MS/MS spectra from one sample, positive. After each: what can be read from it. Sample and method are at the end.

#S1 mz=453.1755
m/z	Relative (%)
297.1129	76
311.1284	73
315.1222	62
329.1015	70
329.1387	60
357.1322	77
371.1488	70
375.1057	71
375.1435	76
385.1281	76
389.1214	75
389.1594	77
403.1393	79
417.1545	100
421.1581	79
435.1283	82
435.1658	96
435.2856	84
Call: Best ion formula, uncertain: C22H29O10+. The call may need more than this one scan. Confidence 0.80. RT 785 s.
Peaks: 311.1284 = C19H19O4+; 315.1222 = C18H19O5+; 329.1387 = C19H21O5+; 371.1488 = C21H23O6+ (CH6O4 lost); 375.1435 = C20H23O7+ (C2H6O3 lost); 385.1281 = C21H21O7+ (CH8O3 lost); 389.1594 = C21H25O7+ (CH2O2 + H2O lost); 403.1393 = C21H23O8+ (CH6O2 lost); 417.1545 = C22H25O8+ (2 H2O lost); 435.1658 = C22H27O9+ (H2O lost)

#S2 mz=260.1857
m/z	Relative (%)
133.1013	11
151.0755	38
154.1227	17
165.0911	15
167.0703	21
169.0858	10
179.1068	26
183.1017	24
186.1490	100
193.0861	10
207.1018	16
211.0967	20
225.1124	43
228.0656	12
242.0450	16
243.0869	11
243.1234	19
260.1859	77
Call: Best ion formula, uncertain: C13H26NO4+. RT 731 s.

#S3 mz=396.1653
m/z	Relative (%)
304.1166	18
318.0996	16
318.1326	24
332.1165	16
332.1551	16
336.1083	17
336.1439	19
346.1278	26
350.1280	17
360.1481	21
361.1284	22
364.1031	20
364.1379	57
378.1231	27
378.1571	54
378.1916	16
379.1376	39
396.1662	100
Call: Best ion formula, uncertain: C19H26NO8+. Another ion of the same compound would help confirm this. RT 779 s.

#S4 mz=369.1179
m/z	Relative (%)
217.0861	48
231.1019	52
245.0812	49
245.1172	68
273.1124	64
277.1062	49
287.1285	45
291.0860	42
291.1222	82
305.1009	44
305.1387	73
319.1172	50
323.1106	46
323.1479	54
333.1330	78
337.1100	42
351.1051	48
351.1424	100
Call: C17H21O9+; most likely C17H20O9 as [M+H]+. No structure assigned. Confidence 0.81. RT 765 s.
Peaks: 217.0861 = C13H13O3+; 231.1019 = C14H15O3+; 245.0812 = C14H13O4+; 245.1172 = C15H17O3+; 273.1124 = C16H17O4+ (CH4O5 lost); 291.0860 = C15H15O6+ (C2H6O3 lost); 291.1222 = C16H19O5+ (CH2O4 lost)

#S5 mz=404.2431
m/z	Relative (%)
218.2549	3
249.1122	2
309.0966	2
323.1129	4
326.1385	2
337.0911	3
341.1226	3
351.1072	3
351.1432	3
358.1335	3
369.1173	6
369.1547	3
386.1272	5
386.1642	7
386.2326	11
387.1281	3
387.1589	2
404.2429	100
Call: Best ion formula, uncertain: C23H34NO5+. RT 747 s.

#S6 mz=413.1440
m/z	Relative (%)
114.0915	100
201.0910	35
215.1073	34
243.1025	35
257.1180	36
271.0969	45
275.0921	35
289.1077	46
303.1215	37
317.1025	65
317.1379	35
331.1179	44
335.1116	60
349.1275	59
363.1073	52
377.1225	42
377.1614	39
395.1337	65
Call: C19H25O10+; most likely C19H24O10 as [M+H]+. No structure assigned. Confidence 0.88. RT 754 s.
Peaks: 201.0910 = C13H13O2+; 215.1073 = C14H15O2+; 243.1025 = C15H15O3+; 257.1180 = C16H17O3+; 271.0969 = C16H15O4+; 275.0921 = C15H15O5+; 289.1077 = C16H17O5+; 317.1025 = C17H17O6+ (C2H8O4 lost); 317.1379 = C18H21O5+ (CH4O5 lost); 331.1179 = C18H19O6+ (CH6O4 lost); 363.1073 = C18H19O8+ (CH6O2 lost); 377.1225 = C19H21O8+ (2 H2O lost); 395.1337 = C19H23O9+ (H2O lost)

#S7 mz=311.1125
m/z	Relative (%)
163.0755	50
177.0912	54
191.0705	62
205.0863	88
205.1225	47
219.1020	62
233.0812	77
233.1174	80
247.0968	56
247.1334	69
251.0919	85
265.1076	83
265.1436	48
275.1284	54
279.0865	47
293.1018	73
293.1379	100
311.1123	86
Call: C15H19O7+; most likely C15H18O7 as [M+H]+. No structure assigned. Confidence 0.74. RT 769 s.
Peaks: 163.0755 = C10H11O2+; 177.0912 = C11H13O2+; 191.0705 = C11H11O3+; 205.0863 = C12H13O3+; 205.1225 = C13H17O2+; 219.1020 = C13H15O3+ (C2H4O4 lost); 233.0812 = C13H13O4+ (C2H6O3 lost); 233.1174 = C14H17O3+ (CH2O4 lost); 247.0968 = C14H15O4+ (CH2O2 + H2O lost); 251.0919 = C13H15O5+ (C2H4O2 lost); 265.1076 = C14H17O5+ (CH2O2 lost); 279.0865 = C14H15O6+ (CH4O lost); 293.1018 = C15H17O6+ (H2O lost); 311.1123 = precursor

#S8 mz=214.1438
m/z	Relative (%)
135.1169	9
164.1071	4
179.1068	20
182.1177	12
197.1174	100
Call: Tentatively Loliolide, CC1(C)CC(O)CC2(C)OC(=O)C=C12 or a related isomer (C11H16O3, [M+NH4]+). Confidence 0.63. RT 752 s.
Structure candidates for C11H16O3 [M+NH4]+, most likely first: Loliolide, CC1(C)CC(O)CC2(C)OC(=O)C=C12 (0.38); 8-hydroxy-5,5-dimethyl-4-oxatricyclo[5.2.1.02,6]decan-3-one, CC1(C)OC(=O)C2C3CC(O)C(C3)C21 (0.07); other (0.55)
Peaks: 135.1169 = C10H15+ (CH5NO3 lost); 164.1071 = C10H14NO+ (CH6O2 lost); 179.1068 = C11H15O2+ (H2O + NH3 lost); 182.1177 = C10H16NO2+ (CH4O lost); 197.1174 = C11H17O3+ (NH3 lost)

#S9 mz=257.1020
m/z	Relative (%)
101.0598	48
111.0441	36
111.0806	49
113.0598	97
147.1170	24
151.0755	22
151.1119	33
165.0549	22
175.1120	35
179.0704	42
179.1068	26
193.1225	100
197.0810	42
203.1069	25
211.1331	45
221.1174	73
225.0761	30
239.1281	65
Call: Composition C12H17O6+; not identified further. Confidence 0.99. RT 769 s.
Peaks: 101.0598 = C5H9O2+; 111.0441 = C6H7O2+; 111.0806 = C7H11O+; 113.0598 = C6H9O2+; 151.0755 = C9H11O2+; 151.1119 = C10H15O+; 165.0549 = C9H9O3+ (C3H8O3 lost); 179.0704 = C10H11O3+ (C2H6O3 lost); 179.1068 = C11H15O2+ (CH2O4 lost); 197.0810 = C10H13O4+ (C2H4O2 lost); 225.0761 = C11H13O5+ (CH4O lost)

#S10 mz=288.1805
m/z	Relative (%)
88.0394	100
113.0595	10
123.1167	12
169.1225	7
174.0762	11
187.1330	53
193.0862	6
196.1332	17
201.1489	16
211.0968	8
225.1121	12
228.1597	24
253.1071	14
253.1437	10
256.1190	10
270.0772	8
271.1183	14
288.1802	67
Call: C14H26NO5+; most likely C14H25NO5 as [M+H]+. No structure assigned. Likely class: Carboxylic acids and derivatives. Confidence 0.82. RT 737 s.
Peaks: 88.0394 = C3H6NO2+; 113.0595 = C6H9O2+; 123.1167 = C9H15+; 169.1225 = C10H17O2+; 174.0762 = C7H12NO4+; 187.1330 = C10H19O3+; 193.0862 = C11H13O3+ (C3H13NO2 lost); 196.1332 = C11H18NO2+ (C3H8O3 lost); 201.1489 = C11H21O3+ (C3H5NO2 lost); 211.0968 = C11H15O4+ (C3H11NO lost); 225.1121 = C12H17O4+ (C2H9NO lost); 228.1597 = C12H22NO3+ (C2H4O2 lost); 253.1437 = C14H21O4+ (H2O + NH3 lost); 288.1802 = precursor

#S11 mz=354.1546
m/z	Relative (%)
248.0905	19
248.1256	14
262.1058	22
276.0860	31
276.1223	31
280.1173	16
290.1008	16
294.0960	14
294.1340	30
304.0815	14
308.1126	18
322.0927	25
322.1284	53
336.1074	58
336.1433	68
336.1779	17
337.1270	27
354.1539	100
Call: Composition C17H24NO7+; not identified further. RT 741 s.

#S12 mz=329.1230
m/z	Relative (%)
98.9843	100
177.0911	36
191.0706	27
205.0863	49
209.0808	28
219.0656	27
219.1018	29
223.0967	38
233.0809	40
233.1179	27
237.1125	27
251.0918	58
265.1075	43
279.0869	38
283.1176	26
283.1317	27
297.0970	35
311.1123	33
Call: C15H21O8+; most likely C15H20O8 as [M+H]+. No structure assigned. Confidence 0.93. RT 774 s.
Peaks: 177.0911 = C11H13O2+; 191.0706 = C11H11O3+; 205.0863 = C12H13O3+; 209.0808 = C11H13O4+; 219.0656 = C12H11O4+; 219.1018 = C13H15O3+; 223.0967 = C12H15O4+; 233.0809 = C13H13O4+ (C2H8O4 lost); 233.1179 = C14H17O3+ (CH4O5 lost); 237.1125 = C13H17O4+ (C2H4O4 lost); 251.0918 = C13H15O5+ (C2H6O3 lost); 265.1075 = C14H17O5+ (CH2O2 + H2O lost); 279.0869 = C14H15O6+ (CH6O2 lost); 283.1176 = C14H19O6+ (CH2O2 lost); 297.0970 = C14H17O7+ (CH4O lost); 311.1123 = C15H19O7+ (H2O lost)

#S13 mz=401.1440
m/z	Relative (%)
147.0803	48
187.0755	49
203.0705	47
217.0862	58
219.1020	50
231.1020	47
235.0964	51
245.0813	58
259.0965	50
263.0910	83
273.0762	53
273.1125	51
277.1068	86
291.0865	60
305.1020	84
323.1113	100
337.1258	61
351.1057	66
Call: Best ion formula, uncertain: C18H25O10+. Confidence 0.60. RT 806 s.
Peaks: 147.0803 = C10H11O+; 187.0755 = C12H11O2+; 203.0705 = C12H11O3+; 217.0862 = C13H13O3+; 219.1020 = C13H15O3+; 231.1020 = C14H15O3+; 235.0964 = C13H15O4+; 259.0965 = C15H15O4+; 263.0910 = C14H15O5+; 273.0762 = C15H13O5+; 273.1125 = C16H17O4+; 277.1068 = C15H17O5+; 291.0865 = C15H15O6+; 305.1020 = C16H17O6+ (C2H8O4 lost)

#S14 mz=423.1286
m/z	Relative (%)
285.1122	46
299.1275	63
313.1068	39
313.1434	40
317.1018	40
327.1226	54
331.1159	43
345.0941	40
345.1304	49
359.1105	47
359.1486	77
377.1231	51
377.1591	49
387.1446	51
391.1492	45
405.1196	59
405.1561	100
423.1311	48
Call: Best ion formula, uncertain: C20H23O10+. Confidence 0.78. RT 770 s.
Peaks: 285.1122 = C17H17O4+; 299.1275 = C18H19O4+; 313.1068 = C18H17O5+; 317.1018 = C17H17O6+; 327.1226 = C19H19O5+ (CH4O5 lost); 377.1231 = C19H21O8+ (CH2O2 lost); 405.1196 = C20H21O9+ (H2O lost); 423.1311 = precursor

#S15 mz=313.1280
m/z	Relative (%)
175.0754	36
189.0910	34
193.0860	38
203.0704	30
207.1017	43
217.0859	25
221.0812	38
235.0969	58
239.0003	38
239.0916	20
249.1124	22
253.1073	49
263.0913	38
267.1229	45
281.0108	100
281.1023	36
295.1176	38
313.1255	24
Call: C15H21O7+; most likely C15H20O7 as [M+H]+. No structure assigned. Confidence 0.92. RT 811 s.
Peaks: 175.0754 = C11H11O2+; 189.0910 = C12H13O2+; 193.0860 = C11H13O3+; 203.0704 = C12H11O3+; 207.1017 = C12H15O3+; 217.0859 = C13H13O3+ (C2H8O4 lost); 221.0812 = C12H13O4+ (C3H8O3 lost); 235.0969 = C13H15O4+ (C2H6O3 lost); 239.0916 = C12H15O5+ (C3H6O2 lost); 249.1124 = C14H17O4+ (CH2O2 + H2O lost); 253.1073 = C13H17O5+ (C2H4O2 lost); 263.0913 = C14H15O5+ (CH6O2 lost); 267.1229 = C14H19O5+ (CH2O2 lost); 281.1023 = C14H17O6+ (CH4O lost); 295.1176 = C15H19O6+ (H2O lost); 313.1255 = precursor

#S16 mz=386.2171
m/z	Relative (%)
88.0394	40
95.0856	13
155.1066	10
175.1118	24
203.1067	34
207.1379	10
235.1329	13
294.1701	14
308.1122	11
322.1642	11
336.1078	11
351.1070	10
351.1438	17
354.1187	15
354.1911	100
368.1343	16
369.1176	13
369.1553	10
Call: C19H32NO7+; most likely C19H31NO7 as [M+H]+. No structure assigned. Confidence 0.79. RT 737 s.
Peaks: 88.0394 = C3H6NO2+; 95.0856 = C7H11+; 155.1066 = C9H15O2+; 175.1118 = C12H15O+; 203.1067 = C13H15O2+; 207.1379 = C13H19O2+; 235.1329 = C14H19O3+; 294.1701 = C16H24NO4+ (C3H8O3 lost); 354.1911 = C18H28NO6+ (CH4O lost)

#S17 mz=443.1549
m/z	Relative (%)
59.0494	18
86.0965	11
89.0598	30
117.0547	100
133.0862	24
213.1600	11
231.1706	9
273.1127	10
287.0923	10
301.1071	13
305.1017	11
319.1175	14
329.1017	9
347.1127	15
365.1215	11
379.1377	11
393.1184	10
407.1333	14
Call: Precursor loses 2 H2O to 407.1333. By mass alone: 133.0862 C6H13O3+, 117.0547 C5H9O3+, 89.0598 C4H9O2+, 86.0965 C5H12N+, 59.0494 C3H7O+. Often a marker: 133.0862 (polyethylene glycol unit), 89.0598 (polyethylene glycol unit); isomers are possible. No formula scored well. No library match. RT 728 s.

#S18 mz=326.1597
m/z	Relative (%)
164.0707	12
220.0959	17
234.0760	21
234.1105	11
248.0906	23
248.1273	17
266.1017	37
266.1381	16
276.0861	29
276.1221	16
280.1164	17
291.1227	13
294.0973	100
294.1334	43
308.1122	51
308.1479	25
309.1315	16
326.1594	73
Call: Best ion formula, uncertain: C16H24NO6+. The call may need more than this one scan. RT 738 s.

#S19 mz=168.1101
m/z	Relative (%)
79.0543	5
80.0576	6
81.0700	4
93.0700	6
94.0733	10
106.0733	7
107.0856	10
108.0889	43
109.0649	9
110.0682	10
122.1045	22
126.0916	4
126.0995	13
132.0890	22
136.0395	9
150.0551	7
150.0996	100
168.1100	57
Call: Composition C10H15O2+; not identified further. What was isolated is the M+1 isotope of that ion. RT 744 s.

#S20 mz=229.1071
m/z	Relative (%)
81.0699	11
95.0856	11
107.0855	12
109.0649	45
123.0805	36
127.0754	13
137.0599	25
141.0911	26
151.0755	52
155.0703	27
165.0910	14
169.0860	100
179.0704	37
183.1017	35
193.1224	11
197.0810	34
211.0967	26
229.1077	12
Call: C11H17O5+; most likely C11H16O5 as [M+H]+. No structure assigned. A better scan would help confirm this. Confidence 0.85. RT 734 s.
Peaks: 81.0699 = C6H9+; 95.0856 = C7H11+; 107.0855 = C8H11+; 109.0649 = C7H9O+; 123.0805 = C8H11O+; 127.0754 = C7H11O2+; 137.0599 = C8H9O2+ (C3H8O3 lost); 141.0911 = C8H13O2+ (C3H4O3 lost); 151.0755 = C9H11O2+ (C2H6O3 lost); 155.0703 = C8H11O3+ (C3H6O2 lost); 165.0910 = C10H13O2+ (CH2O2 + H2O lost); 169.0860 = C9H13O3+ (C2H4O2 lost); 179.0704 = C10H11O3+ (CH6O2 lost); 183.1017 = C10H15O3+ (CH2O2 lost); 197.0810 = C10H13O4+ (CH4O lost); 211.0967 = C11H15O4+ (H2O lost); 229.1077 = precursor

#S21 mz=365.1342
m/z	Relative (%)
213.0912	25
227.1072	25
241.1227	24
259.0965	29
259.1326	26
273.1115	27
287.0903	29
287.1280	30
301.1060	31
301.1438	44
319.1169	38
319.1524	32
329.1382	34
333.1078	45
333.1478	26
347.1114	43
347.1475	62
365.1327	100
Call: Precursor loses CH4O to 333.1078. No formula scored well. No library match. RT 766 s.

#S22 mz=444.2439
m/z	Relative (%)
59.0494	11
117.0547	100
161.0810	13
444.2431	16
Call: Tentatively COC(=O)COCCOCCOCCOCCOCCOCCOCC(=O)OC or a related isomer (C18H34O11, [M+NH4]+). Likely class: Carboxylic acids and derivatives. Confidence 0.51. RT 787 s.
Structure candidates for C18H34O11 [M+NH4]+, most likely first: COC(=O)COCCOCCOCCOCCOCCOCCOCC(=O)OC (0.34); O=C(O)CCOCCOCCOCCOCCOCCOCCOCCC(=O)O (0.04); other (0.62)
Peaks: 59.0494 = C3H7O+; 117.0547 = C5H9O3+; 161.0810 = C7H13O4+; 444.2431 = precursor

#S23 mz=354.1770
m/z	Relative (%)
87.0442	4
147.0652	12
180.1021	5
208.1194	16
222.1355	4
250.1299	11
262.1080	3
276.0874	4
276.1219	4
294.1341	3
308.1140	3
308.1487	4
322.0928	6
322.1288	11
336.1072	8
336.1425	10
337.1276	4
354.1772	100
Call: Precursor loses C5H8O4 to 222.1355, C6H10O4 to 208.1194. By mass alone: 147.0652 C6H11O4+, 87.0442 C4H7O2+. No formula scored well. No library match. RT 722 s.

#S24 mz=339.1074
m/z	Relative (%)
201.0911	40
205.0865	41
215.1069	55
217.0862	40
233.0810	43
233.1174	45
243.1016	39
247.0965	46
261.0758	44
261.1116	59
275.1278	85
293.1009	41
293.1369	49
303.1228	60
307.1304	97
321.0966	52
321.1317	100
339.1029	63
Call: Precursor loses H2O to 321.0966. No formula scored well. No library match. RT 726 s.

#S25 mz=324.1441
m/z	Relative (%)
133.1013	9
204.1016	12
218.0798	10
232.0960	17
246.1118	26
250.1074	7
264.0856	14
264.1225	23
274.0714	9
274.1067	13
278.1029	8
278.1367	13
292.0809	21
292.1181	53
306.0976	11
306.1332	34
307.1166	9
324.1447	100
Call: C16H22NO6+; most likely C16H21NO6 as [M+H]+. No structure assigned. Confidence 0.77. RT 769 s.
Peaks: 133.1013 = C10H13+; 204.1016 = C12H14NO2+; 246.1118 = C14H16NO3+ (C2H6O3 lost); 250.1074 = C13H16NO4+ (C3H6O2 lost); 264.1225 = C14H18NO4+ (C2H4O2 lost); 274.1067 = C15H16NO4+ (CH6O2 lost); 278.1029 = C14H16NO5+ (C2H6O lost); 292.1181 = C15H18NO5+ (CH4O lost); 306.1332 = C16H20NO5+ (H2O lost); 324.1447 = precursor

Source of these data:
Source given for the study: environmental samples
Extract: PPL solid-phase extraction
Method: laboratory 24
Material: algae extract 15% in marine DOM
Project: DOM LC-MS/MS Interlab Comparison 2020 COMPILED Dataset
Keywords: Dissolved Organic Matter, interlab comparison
